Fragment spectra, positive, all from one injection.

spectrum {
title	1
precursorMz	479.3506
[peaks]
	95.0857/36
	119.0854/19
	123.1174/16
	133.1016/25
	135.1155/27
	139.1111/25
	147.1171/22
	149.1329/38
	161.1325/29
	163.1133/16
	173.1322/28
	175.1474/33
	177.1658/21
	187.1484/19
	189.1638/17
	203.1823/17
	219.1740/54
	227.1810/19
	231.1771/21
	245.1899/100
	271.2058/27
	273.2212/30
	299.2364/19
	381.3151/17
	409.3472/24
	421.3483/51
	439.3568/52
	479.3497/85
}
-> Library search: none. Tentative formulas, best first: C32H47O3+ 0.18. Fragments with one fitting formula: 173.1322 C13H17+, 161.1325 C12H17+, 149.1329 C11H17+, 147.1171 C11H15+, 133.1016 C10H13+, 119.0854 C9H11+, 95.0857 C7H11+. tR 462 s.

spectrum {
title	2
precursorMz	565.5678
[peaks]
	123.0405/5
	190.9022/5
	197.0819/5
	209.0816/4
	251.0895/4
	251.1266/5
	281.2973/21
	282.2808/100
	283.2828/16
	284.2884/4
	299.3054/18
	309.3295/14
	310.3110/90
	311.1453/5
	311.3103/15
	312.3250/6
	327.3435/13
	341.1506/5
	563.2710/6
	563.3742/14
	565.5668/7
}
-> Tentative composition C36H73N2O2+. The call may need more than this one scan. tR 641 s.

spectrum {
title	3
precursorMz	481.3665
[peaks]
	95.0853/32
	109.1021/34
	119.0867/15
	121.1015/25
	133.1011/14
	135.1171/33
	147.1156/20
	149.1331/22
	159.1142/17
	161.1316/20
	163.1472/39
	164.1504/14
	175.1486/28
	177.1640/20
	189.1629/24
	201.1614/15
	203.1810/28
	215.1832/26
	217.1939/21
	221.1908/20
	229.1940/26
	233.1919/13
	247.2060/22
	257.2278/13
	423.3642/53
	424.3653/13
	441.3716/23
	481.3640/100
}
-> Likely formula C30H50O3 ([M+Na]+, ion C30H50NaO3+). Estimated probability 0.86. tR 453 s.
Peaks:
- 95.0853 = C7H11+
- 121.1015 = C9H13+
- 133.1011 = C10H13+
- 135.1171 = C10H15+
- 149.1331 = C11H17+
- 161.1316 = C12H17+
- 163.1472 = C12H19+
- 175.1486 = C13H19+
- 177.1640 = C13H21+
- 189.1629 = C14H21+
- 221.1908 = C15H25O+
- 229.1940 = C17H25+
- 247.2060 = C17H27O+
- 481.3640 = precursor

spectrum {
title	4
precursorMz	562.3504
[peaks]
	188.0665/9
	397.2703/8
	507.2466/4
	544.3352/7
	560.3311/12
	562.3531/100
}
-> Composition C33H49NNaO5+; not identified further. This scan alone may not settle the call. tR 395 s.

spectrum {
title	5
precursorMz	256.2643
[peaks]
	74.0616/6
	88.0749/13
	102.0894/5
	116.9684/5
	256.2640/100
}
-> Tentative composition C16H34NO+. This scan alone may not settle the call. tR 482 s.

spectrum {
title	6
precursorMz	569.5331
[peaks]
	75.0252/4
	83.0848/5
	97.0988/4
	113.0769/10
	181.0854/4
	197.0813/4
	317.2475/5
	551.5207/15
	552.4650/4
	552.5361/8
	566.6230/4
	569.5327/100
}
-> Reads as inorganic or metal-containing ion. This scan alone may not settle the call. Estimated probability 0.78. tR 515 s.

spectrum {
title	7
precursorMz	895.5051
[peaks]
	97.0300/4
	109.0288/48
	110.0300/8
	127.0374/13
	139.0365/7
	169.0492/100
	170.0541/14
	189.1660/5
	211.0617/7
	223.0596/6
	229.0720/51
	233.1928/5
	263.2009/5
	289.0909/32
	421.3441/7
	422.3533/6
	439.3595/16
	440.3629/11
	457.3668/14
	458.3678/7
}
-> Tentative composition C47H75O16+. Another ion of the same compound would help confirm this. Estimated probability 0.70. tR 386 s.
Peaks:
- 109.0288 = C6H5O2+
- 169.0492 = C8H9O4+
- 223.0596 = C11H11O5+
- 263.2009 = C17H27O2+
- 289.0909 = C12H17O8+
- 457.3668 = C30H49O3+

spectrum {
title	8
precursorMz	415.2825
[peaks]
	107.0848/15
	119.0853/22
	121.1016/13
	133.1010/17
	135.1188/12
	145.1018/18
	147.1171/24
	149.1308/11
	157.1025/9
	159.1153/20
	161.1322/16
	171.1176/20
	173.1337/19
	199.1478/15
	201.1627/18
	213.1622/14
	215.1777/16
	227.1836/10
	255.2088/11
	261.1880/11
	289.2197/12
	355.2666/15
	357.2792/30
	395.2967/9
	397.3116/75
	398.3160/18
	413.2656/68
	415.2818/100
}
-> Composition C24H40NaO4+; not identified further. tR 380 s.

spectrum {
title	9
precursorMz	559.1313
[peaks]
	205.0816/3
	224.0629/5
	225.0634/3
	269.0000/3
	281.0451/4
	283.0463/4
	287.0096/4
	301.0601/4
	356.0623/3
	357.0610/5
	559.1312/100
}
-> Likely formula C25H26N4O7S2 ([M+H]+, ion C25H27N4O7S2+). This scan alone may not settle the call. Estimated probability 0.73. tR 517 s.
Structure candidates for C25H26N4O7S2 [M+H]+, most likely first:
- COc1cccc(C=NNC(=O)C2CN(S(=O)(=O)c3ccccc3)CCN2S(=O)(=O)c2ccccc2)c1O 0.26
- COc1cc(C=NNC(=O)C2CN(S(=O)(=O)c3ccccc3)CCN2S(=O)(=O)c2ccccc2)ccc1O 0.07
- something else 0.67
Peaks:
- 205.0816 = C7H13N2O5+
- 269.0000 = C5H9N4O5S2+
- 356.0623 = C15H18NO5S2+
- 357.0610 = C19H17O3S2+
- 559.1312 = precursor

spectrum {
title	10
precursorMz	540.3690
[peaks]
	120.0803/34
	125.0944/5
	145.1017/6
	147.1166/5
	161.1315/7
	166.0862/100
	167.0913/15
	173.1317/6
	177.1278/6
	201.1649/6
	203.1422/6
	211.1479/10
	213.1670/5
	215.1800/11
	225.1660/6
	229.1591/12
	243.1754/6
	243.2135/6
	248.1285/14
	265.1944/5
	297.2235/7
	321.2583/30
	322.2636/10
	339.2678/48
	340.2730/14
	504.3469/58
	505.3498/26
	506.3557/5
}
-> [M+H]+ of C33H49NO5, probably Phe-DCA, CC(CCC(=O)NC(Cc1ccccc1)C(=O)O)C1CCC2C3CCC4CC(O)CCC4(C)C3CC(O)C12C. Likely class: Steroids and steroid derivatives. Estimated probability 0.73. tR 393 s.
Structure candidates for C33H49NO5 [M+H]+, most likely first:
- Phe-DCA, CC(CCC(=O)NC(Cc1ccccc1)C(=O)O)C1CCC2C3CCC4CC(O)CCC4(C)C3CC(O)C12C 0.73
- Phenylalanine conjugated chenodeoxycholic acid, CC(CCC(=O)NC(Cc1ccccc1)C(=O)O)C1CCC2C3C(O)CC4CC(O)CCC4(C)C3CCC12C 0.04
- something else 0.23
Peaks:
- 120.0803 = C8H10N+ phenylalanine immonium
- 145.1017 = C11H13+
- 147.1166 = C11H15+
- 161.1315 = C12H17+
- 166.0862 = C9H12NO2+ from *NC(Cc1ccccc1)C(=O)O
- 173.1317 = C13H17+
- 177.1278 = C12H17O+
- 203.1422 = C14H19O+
- 211.1479 = C16H19+
- 215.1800 = C16H23+
- 229.1591 = C16H21O+
- 248.1285 = C14H18NO3+ from *C(C)CCC(=O)NC(Cc1ccccc1)C(=O)O
- 265.1944 = C20H25+
- 321.2583 = C24H33+
- 339.2678 = C24H35O+
- 504.3469 = C33H46NO3+ (2 H2O lost)

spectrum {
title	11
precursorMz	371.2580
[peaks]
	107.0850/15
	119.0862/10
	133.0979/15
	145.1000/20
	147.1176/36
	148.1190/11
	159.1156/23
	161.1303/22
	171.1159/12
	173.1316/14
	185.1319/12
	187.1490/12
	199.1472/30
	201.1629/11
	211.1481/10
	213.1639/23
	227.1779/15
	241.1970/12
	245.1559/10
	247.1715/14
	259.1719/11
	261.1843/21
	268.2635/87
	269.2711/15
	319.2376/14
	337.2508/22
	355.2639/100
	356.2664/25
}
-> Composition C24H35O3+; not identified further. tR 364 s.

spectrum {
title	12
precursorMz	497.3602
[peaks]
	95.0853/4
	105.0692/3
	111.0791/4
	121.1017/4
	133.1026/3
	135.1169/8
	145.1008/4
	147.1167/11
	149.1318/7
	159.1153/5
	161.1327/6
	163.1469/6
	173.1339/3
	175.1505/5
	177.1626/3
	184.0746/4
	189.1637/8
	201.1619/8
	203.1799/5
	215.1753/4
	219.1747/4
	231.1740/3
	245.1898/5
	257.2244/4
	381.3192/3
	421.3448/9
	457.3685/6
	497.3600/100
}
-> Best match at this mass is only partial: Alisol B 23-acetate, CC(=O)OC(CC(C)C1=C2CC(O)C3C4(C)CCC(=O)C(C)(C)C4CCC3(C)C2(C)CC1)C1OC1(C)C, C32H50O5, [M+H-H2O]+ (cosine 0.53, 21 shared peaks). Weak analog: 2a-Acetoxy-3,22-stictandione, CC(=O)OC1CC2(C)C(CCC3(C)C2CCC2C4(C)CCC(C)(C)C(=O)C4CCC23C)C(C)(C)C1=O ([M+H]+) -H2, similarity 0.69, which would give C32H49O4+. Tentative formulas, best first: C30H50NaO4+ 0.25. Fragments with one fitting formula: 161.1327 C12H17+, 149.1318 C11H17+, 147.1167 C11H15+, 145.1008 C11H13+, 135.1169 C10H15+, 121.1017 C9H13+, 95.0853 C7H11+. tR 402 s.

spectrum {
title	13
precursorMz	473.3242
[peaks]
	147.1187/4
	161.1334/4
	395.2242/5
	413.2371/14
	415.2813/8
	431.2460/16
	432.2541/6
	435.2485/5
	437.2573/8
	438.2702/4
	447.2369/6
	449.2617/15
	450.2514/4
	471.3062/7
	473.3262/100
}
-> Likely formula C27H46O5 ([M+Na]+, ion C27H46NaO5+). tR 383 s.

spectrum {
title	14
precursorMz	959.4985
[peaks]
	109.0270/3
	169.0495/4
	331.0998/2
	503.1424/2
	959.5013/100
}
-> Likely formula C49H76O17 ([M+Na]+, ion C49H76NaO17+). Another ion of the same compound would help confirm this. Estimated probability 0.89. tR 412 s.
Peaks:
- 169.0495 = C8H9O4+
- 331.0998 = C12H20NaO9+
- 959.5013 = precursor

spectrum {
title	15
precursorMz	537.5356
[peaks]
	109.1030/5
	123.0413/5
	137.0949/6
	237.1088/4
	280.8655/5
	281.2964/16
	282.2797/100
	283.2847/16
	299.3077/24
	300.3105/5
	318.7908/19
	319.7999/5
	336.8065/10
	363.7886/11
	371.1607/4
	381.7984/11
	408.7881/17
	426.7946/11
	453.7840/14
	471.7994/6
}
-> [M+H]+ of C34H68N2O2; a weak lead is N-[2-(hexadecanoylamino)ethyl]hexadecanamide, CCCCCCCCCCCCCCCC(=O)NCCNC(=O)CCCCCCCCCCCCCCC or something close to it. tR 635 s.

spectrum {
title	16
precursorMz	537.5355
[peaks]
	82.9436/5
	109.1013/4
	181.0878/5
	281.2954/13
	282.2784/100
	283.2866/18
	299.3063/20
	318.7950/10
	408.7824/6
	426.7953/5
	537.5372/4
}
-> [M+H]+ of C34H68N2O2; a weak lead is N-[2-(hexadecanoylamino)ethyl]hexadecanamide, CCCCCCCCCCCCCCCC(=O)NCCNC(=O)CCCCCCCCCCCCCCC or something close to it. Likely class: Fatty Acyls. Estimated probability 0.64. tR 587 s.
Structure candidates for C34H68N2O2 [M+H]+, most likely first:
- N-[2-(hexadecanoylamino)ethyl]hexadecanamide, CCCCCCCCCCCCCCCC(=O)NCCNC(=O)CCCCCCCCCCCCCCC 0.64
- something else 0.36
Peaks:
- 109.1013 = C8H13+
- 281.2954 = C18H37N2+
- 282.2784 = C18H36NO+
- 299.3063 = C18H39N2O+
- 537.5372 = precursor

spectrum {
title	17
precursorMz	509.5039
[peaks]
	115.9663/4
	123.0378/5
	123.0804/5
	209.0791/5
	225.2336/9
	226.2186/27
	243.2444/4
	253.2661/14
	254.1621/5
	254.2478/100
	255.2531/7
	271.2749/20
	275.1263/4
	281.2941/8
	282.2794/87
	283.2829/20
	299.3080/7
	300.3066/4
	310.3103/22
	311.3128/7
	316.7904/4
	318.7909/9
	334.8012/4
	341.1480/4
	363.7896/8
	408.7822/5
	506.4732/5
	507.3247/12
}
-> [M+H]+ of C32H64N2O2; a weak lead is N-[2-(tetradecanoylamino)ethyl]hexadecanamide, CCCCCCCCCCCCCCCC(=O)NCCNC(=O)CCCCCCCCCCCCC or something close to it. This scan alone may not settle the call. Estimated probability 0.62. tR 650 s.
Structure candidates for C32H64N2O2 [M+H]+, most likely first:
- N-[2-(tetradecanoylamino)ethyl]hexadecanamide, CCCCCCCCCCCCCCCC(=O)NCCNC(=O)CCCCCCCCCCCCC 0.62
- something else 0.38
Peaks:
- 123.0804 = C8H11O+
- 254.2478 = C16H32NO+
- 271.2749 = C16H35N2O+
- 281.2941 = C18H37N2+
- 282.2794 = C18H36NO+
- 310.3103 = C20H40NO+

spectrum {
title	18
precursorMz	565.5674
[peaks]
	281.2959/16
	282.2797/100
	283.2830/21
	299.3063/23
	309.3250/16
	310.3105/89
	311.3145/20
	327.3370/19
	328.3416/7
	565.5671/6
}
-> [M+H]+ of C36H72N2O2; probably N-[2-(hexadecanoylamino)ethyl]octadecanamide, CCCCCCCCCCCCCCCCCC(=O)NCCNC(=O)CCCCCCCCCCCCCCC or a near isomer. Likely class: Fatty Acyls. Estimated probability 0.73. tR 608 s.
Structure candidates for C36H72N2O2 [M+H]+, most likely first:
- N-[2-(hexadecanoylamino)ethyl]octadecanamide, CCCCCCCCCCCCCCCCCC(=O)NCCNC(=O)CCCCCCCCCCCCCCC 0.73
- something else 0.27
Peaks:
- 281.2959 = C18H37N2+
- 282.2797 = C18H36NO+
- 299.3063 = C18H39N2O+
- 310.3105 = C20H40NO+
- 327.3370 = C20H43N2O+
- 565.5671 = precursor

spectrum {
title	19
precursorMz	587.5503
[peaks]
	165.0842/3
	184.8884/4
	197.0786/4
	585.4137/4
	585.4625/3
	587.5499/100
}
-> Composition C36H72N2NaO2+; not identified further. Another ion of the same compound would help confirm this. tR 608 s.

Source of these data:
Species: Acinonyx jubatus
Instrument: maXis
Method: C18 positive ESI maXis
Health: healthy
Treatment: original diet (Special Beef)
Material: feces
Data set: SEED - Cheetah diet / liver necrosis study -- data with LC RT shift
